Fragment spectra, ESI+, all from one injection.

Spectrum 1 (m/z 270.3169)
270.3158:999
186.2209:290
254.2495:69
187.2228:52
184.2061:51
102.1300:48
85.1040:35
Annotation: Ion formula probably C18H40N+. This scan alone may not settle the call. RT 10.2 min.
Peak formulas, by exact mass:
  m/z 184.2061 C12H26N+ (C6H14 lost)
  m/z 186.2209 C12H28N+ (C6H12 lost)
  m/z 270.3158 C18H40N+ precursor

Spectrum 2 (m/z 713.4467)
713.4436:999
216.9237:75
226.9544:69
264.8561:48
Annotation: Ion formula probably C36H66NaO12+. Another ion of the same compound would help confirm this. RT 10.4 min.

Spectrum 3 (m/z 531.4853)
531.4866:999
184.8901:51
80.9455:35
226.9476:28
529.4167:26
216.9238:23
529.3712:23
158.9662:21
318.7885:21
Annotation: Ion formula C32H64N2NaO2+; adduct and structure open. Another ion of the same compound would help confirm this. RT 10.5 min.

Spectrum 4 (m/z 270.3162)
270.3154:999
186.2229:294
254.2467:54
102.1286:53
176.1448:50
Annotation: Ion formula C18H40N+; adduct and structure open. This scan alone may not settle the call. RT 10.8 min.

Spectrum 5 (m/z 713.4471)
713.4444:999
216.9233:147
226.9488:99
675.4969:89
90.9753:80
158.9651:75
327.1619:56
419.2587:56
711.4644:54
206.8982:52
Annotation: Ion formula probably C37H62N4NaO8+. This scan alone may not settle the call. RT 10.8 min.

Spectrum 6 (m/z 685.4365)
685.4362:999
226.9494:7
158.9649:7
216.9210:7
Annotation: Ion formula C42H63NaO4P+; adduct and structure open. Another ion of the same compound would help confirm this. RT 10.8 min.

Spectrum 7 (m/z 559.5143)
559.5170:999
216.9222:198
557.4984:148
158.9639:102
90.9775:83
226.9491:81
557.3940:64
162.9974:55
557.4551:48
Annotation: Reads as inorganic or metal-containing ion. RT 11.0 min.

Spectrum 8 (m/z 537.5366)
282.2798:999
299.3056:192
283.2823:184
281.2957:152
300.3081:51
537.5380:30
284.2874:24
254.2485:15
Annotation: [M+H]+ of C34H68N2O2; a weak lead is N-[2-(hexadecanoylamino)ethyl]hexadecanamide, CCCCCCCCCCCCCCCC(=O)NCCNC(=O)CCCCCCCCCCCCCCC or something close to it. RT 11.3 min.
Structure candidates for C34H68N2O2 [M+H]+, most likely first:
  N-[2-(hexadecanoylamino)ethyl]hexadecanamide, CCCCCCCCCCCCCCCC(=O)NCCNC(=O)CCCCCCCCCCCCCCC 0.68
  none of these 0.32
Peak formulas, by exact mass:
  m/z 281.2957 C18H37N2+
  m/z 282.2798 C18H36NO+
  m/z 299.3056 C18H39N2O+
  m/z 537.5380 C34H69N2O2+ precursor

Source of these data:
Source: Homo sapiens
MS platform: maXis
Preparation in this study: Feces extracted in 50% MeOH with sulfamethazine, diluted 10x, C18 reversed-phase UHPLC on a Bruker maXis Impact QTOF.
This injection: extract: 50% methanol; material: feces; treatment: with buffer; method: C18 RP-UHPLC, Bruker maXis Impact; clinical group: HIV infection with opioid and methamphetamine addiction
Data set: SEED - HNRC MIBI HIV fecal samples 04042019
